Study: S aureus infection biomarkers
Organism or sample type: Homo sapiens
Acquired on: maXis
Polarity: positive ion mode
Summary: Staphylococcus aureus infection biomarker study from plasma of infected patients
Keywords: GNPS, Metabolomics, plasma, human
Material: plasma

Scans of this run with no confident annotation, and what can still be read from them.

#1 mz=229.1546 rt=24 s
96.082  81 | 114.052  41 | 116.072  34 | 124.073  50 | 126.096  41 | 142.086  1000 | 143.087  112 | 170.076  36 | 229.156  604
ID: Tentatively Tmap, CC(C(=O)N1CCCC1C(=O)[O-])[N+](C)(C)C (C11H21N2O3, [M]+). (p = 0.69).
Chance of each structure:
- Tmap, CC(C(=O)N1CCCC1C(=O)[O-])[N+](C)(C)C as [M]+, p=69%
- C[N+](C)(C)CCC(=O)N1CCCC1C(=O)O as [M]+ (in silico), p=3%
- none of these, p=28%
Fragment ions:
- 96.082: C6H10N+ loss of C5H11NO3
- 142.086: C7H12NO2+ loss of C4H9NO
- 229.156: precursor

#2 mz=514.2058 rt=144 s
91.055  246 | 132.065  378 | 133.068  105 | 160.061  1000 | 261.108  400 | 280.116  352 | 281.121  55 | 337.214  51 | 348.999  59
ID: [M+H]+ of C22H31N3O11, probably O=C(O)CN(CCN(CC(=O)O)CC(=O)O)CCN(CC(=O)O)C(COCc1ccccc1)C(=O)O. Class: Carboxylic acids and derivatives. (p = 0.73).
Chance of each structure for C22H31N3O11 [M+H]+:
- O=C(O)CN(CCN(CC(=O)O)CC(=O)O)CCN(CC(=O)O)C(COCc1ccccc1)C(=O)O, p=73%
- none of these, p=27%
Fragment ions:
- 91.055: C7H7+ benzyl/tropylium
- 132.065: C5H10NO3+
- 160.061: C6H10NO4+
- 261.108: C10H17N2O6+
- 337.214: C18H29N2O4+ loss of C4H3NO7

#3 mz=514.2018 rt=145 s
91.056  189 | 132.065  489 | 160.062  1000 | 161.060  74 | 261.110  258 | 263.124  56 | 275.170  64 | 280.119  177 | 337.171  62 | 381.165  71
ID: [M+H]+ of C22H31N3O11, probably O=C(O)CN(CCN(CC(=O)O)CC(=O)O)CCN(CC(=O)O)C(COCc1ccccc1)C(=O)O. Class: Carboxylic acids and derivatives. (p = 0.72).
Chance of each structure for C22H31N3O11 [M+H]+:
- O=C(O)CN(CCN(CC(=O)O)CC(=O)O)CCN(CC(=O)O)C(COCc1ccccc1)C(=O)O, p=72%
- none of these, p=28%
Fragment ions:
- 91.056: C7H7+ benzyl/tropylium
- 132.065: C5H10NO3+
- 160.062: C6H10NO4+
- 161.060: C10H9O2+
- 263.124: C10H19N2O6+
- 280.119: C14H18NO5+
- 381.165: C18H25N2O7+ loss of C4H7NO4

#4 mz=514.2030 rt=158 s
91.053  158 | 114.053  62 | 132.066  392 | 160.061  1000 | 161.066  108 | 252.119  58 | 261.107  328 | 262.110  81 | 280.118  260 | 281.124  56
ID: [M+H]+ of C22H31N3O11, probably O=C(O)CN(CCN(CC(=O)O)CC(=O)O)CCN(CC(=O)O)C(COCc1ccccc1)C(=O)O. Class: Carboxylic acids and derivatives. (p = 0.73).
Chance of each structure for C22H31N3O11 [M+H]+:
- O=C(O)CN(CCN(CC(=O)O)CC(=O)O)CCN(CC(=O)O)C(COCc1ccccc1)C(=O)O, p=73%
- none of these, p=27%
Fragment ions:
- 91.053: C7H7+ benzyl/tropylium
- 132.066: C5H10NO3+
- 160.061: C6H10NO4+
- 252.119: C8H18N3O6+
- 261.107: C10H17N2O6+
- 280.118: C14H18NO5+

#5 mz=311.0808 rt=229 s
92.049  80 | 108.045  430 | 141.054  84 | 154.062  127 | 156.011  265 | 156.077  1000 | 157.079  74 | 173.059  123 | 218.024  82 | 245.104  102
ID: [M+H]+ of C12H14N4O4S, probably Sulfadimethoxine, COc1cc(NS(=O)(=O)c2ccc(N)cc2)nc(OC)n1. Class: Benzene and substituted derivatives. (p = 0.78).
Chance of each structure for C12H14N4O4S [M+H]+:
- Sulfadimethoxine, COc1cc(NS(=O)(=O)c2ccc(N)cc2)nc(OC)n1, p=78%
- sulphamoprine, COc1cc(OC)nc(NS(=O)(=O)c2ccc(N)cc2)n1, p=9%
- Sulfadoxine, COc1ncnc(NS(=O)(=O)c2ccc(N)cc2)c1OC, p=5%
- none of these, p=8%
Fragment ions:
- 92.049: C6H6N+
- 108.045: C6H6NO+
- 154.062: C6H8N3O2+ loss of C6H7NO2S
- 156.011: C6H6NO2S+ loss of C6H9N3O2
- 156.077: C6H10N3O2+ loss of C6H5NO2S
- 218.024: C6H8N3O4S+ loss of C6H7N
- 245.104: C12H13N4O2+ loss of H2O2S

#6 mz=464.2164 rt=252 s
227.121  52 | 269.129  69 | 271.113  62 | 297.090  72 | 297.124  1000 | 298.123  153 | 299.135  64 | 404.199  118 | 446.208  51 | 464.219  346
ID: C26H30N3O5+; most likely C26H29N3O5 as [M+H]+. No structure assigned. Class: Tetrapyrroles and derivatives. (p = 0.80).
Fragment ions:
- 269.129: C16H17N2O2+ loss of C10H13NO3
- 271.113: C20H15O+ loss of C6H15N3O4
- 297.090: C16H13N2O4+ loss of C10H17NO
- 297.124: C17H17N2O3+ loss of C9H13NO2
- 298.123: C21H16NO+ loss of C5H14N2O4
- 404.199: C24H26N3O3+ loss of C2H4O2
- 446.208: C26H28N3O4+ loss of H2O
- 464.219: precursor

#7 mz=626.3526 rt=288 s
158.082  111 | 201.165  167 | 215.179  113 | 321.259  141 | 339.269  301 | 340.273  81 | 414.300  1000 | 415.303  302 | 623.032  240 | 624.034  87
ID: [M+H]+ of C32H51NO11; a weak lead is Glycochenodeoxycholic acid 3-glucuronide, CC(CCC(=O)NCC(=O)O)C1CCC2C3C(O)CC4CC(OC5OC(C(=O)O)C(O)C(O)C5O)CCC4(C)C3CCC12C or something close to it. Class: Steroids and steroid derivatives. (p = 0.52).
Chance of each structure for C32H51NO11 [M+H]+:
- Glycochenodeoxycholic acid 3-glucuronide, CC(CCC(=O)NCC(=O)O)C1CCC2C3C(O)CC4CC(OC5OC(C(=O)O)C(O)C(O)C5O)CCC4(C)C3CCC12C, p=47%
- CC(CCC(=O)NCC(=O)O)C1CCC2C3CCC4CC(OC5OC(C(=O)O)C(O)C(O)C5O)CCC4(C)C3CC(O)C12C (in silico), p=5%
- none of these, p=48%
Fragment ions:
- 158.082: C7H12NO3+
- 201.165: C15H21+
- 215.179: C16H23+
- 321.259: C24H33+
- 339.269: C24H35O+
- 414.300: C26H40NO3+

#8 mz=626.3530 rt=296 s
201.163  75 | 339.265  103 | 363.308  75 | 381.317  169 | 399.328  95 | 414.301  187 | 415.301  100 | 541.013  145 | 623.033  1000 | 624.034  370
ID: C32H52NO11+; most likely C32H51NO11 as [M+H]+. No structure assigned. Some main peaks are unassigned, so the spectrum may be mixed.

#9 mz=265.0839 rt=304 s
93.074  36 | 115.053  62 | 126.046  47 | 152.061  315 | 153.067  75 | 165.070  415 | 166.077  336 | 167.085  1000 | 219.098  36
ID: Ranked ion formulas (unconfirmed): C17H13O3+, score 0.19; C15H14NaO3+, score 0.11. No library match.

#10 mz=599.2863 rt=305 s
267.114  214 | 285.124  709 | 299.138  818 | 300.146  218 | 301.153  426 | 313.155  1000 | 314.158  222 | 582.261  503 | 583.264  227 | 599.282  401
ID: [M+H]+ of C34H38N4O6; a weak lead is C=CC1=C(C)C(=Cc2[nH]c(Cc3[nH]c(C=C4NC(=O)C(C)=C4C=C)c(C)c3CCC(=O)O)c(CCC(=O)OC)c2C)NC1=O or something close to it. Class: Tetrapyrroles and derivatives. (p = 0.51).
Chance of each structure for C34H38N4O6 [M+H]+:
- C=CC1=C(C)C(=Cc2[nH]c(Cc3[nH]c(C=C4NC(=O)C(C)=C4C=C)c(C)c3CCC(=O)O)c(CCC(=O)OC)c2C)NC1=O, p=10%
- C=CC1=C(C)C(=O)NC1=Cc1[nH]c(Cc2[nH]c(C=C3NC(=O)C(C)=C3C=C)c(C)c2CCC(=O)OC)c(CCC(=O)O)c1C, p=4%
- none of these, p=86%
Fragment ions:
- 267.114: C16H15N2O2+
- 285.124: C16H17N2O3+
- 300.146: C14H22NO6+
- 582.261: C34H36N3O6+ loss of NH3
- 599.282: precursor

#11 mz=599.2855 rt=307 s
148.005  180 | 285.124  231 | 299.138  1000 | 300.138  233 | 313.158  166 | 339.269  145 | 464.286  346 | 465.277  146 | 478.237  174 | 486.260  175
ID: Ion formula probably C34H39N4O6+. (p = 0.51).
Chance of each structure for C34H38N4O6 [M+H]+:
- CN1CCC23c4c5ccc(O)c4OC2C(=NN=C2CCC4(O)C6Cc7ccc(O)c8c7C4(CCN6C)C2O8)CCC3(O)C1C5, p=40%
- none of these, p=60%
Fragment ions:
- 285.124: C16H17N2O3+
- 300.138: C21H18NO+

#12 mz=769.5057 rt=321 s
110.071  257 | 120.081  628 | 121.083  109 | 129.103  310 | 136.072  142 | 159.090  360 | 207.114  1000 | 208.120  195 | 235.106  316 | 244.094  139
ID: Fragments with one fitting formula: 120.081 C8H10N+. Possible markers: 120.081 (phenylalanine immonium). Formula: undetermined. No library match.

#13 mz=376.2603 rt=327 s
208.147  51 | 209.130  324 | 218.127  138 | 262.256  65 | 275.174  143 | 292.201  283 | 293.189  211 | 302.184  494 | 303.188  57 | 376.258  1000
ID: [M+H]+ of C21H33N3O3, probably CC(C)(C)C(=O)Nc1cc(NC(=O)C(C)(C)C)cc(NC(=O)C(C)(C)C)c1. Class: Benzene and substituted derivatives. (p = 0.70).
Chance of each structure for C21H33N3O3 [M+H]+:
- CC(C)(C)C(=O)Nc1cc(NC(=O)C(C)(C)C)cc(NC(=O)C(C)(C)C)c1, p=70%
- none of these, p=30%
Fragment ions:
- 209.130: C11H17N2O2+ loss of C10H17NO
- 218.127: C12H16N3O+ loss of C9H18O2
- 262.256: C18H32N+ loss of C3H2N2O3
- 275.174: C16H23N2O2+ loss of C5H11NO
- 292.201: C16H26N3O2+ loss of C5H8O
- 302.184: C17H24N3O2+ loss of C4H10O
- 376.258: precursor

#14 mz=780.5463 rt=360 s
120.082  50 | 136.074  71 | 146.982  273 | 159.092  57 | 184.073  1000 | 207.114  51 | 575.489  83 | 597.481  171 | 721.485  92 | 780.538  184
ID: Ion formula probably C42H80NNaO8P+. (p = 0.64).
Fragment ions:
- 120.082: C8H10N+
- 146.982: C2H5NaO4P+
- 721.485: C39H71NaO8P+ loss of C3H9N

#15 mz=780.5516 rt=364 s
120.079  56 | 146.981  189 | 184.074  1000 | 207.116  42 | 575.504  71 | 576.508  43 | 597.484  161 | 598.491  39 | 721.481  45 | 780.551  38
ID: Ion formula probably C42H80NNaO8P+. Class: Glycerophospholipids. (p = 0.62).
Fragment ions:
- 120.079: C6H11NNa+
- 146.981: C2H5NaO4P+
- 721.481: C39H71NaO8P+ loss of C3H9N
- 780.551: precursor
